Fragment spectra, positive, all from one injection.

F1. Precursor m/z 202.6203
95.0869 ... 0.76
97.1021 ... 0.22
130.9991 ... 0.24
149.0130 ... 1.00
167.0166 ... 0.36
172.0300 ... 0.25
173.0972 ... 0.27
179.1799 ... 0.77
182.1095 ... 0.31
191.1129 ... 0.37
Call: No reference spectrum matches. Formula: undetermined. It comes off at 6.0 min.

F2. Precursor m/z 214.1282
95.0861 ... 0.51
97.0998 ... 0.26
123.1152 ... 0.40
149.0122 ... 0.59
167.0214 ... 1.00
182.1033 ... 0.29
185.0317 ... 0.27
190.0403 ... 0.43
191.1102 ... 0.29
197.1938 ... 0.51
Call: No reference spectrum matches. Formula: undetermined. Neutral losses: CH4O to 182.1033. Fragments with one fitting formula: 97.0998 C7H13+, 95.0861 C7H11+. It comes off at 6.0 min.

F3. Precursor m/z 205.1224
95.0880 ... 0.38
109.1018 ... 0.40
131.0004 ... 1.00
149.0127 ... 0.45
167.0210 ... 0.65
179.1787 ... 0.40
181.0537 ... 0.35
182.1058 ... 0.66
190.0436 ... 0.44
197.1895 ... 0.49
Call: Tentative composition C13H17O2+. The call may need more than this one scan. Much of the strong signal is not assigned to this ion. It comes off at 6.0 min.

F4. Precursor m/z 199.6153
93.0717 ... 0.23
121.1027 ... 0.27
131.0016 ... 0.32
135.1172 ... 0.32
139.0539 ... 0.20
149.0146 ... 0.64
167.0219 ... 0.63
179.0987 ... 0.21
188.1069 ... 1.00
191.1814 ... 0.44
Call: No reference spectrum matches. Formula: undetermined. It comes off at 6.0 min.

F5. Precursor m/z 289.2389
95.0872 ... 0.21 C7H11+ (loss of C9H22O4)
109.1052 ... 0.25
110.1034 ... 0.23
123.1170 ... 0.34 C9H15+ (loss of C7H18O4)
137.1311 ... 0.18 C10H17+ (loss of C6H16O4)
179.1834 ... 0.61
197.1886 ... 0.92 C13H25O+ (loss of C3H8O3)
255.2282 ... 0.18
271.2283 ... 1.00 C16H31O3+ (loss of H2O)
272.2322 ... 0.41
Call: Tentatively the lipid MG 13:0 (C16H32O4, [M+H]+). Estimated probability 0.56. It comes off at 6.1 min.

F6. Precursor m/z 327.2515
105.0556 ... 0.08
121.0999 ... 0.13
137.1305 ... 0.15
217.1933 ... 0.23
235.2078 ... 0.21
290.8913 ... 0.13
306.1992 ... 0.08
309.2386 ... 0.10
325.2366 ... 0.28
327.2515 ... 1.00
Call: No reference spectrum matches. Ranked ion formulas (unconfirmed): C19H35O4+ 0.67. Top candidate: [M+H]+ of C19H34O4. If C19H35O4+: assigned ions: 235.2078 C16H27O+, 217.1933 C16H25+, 121.0999 C9H13+, 105.0556 C4H9O3+. Neutral losses: H2O to 309.2386. It comes off at 6.3 min.

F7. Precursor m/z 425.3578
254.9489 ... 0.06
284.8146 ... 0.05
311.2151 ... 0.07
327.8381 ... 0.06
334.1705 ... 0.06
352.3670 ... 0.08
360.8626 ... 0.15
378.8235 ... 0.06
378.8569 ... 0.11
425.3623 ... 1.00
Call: Tentative composition C24H50NaO4+. This ion alone may not settle the call. It comes off at 8.6 min.

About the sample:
Organism or sample type: Homo sapiens
Mass spectrometer: maXis
Sample: method: C18 reverse phase, ESI positive, maXis; extract: ethanol-water 1:1; material: facial skin swab; clinical group: healthy
Title: Shiseido skin samples
Keywords: skin, beauty products
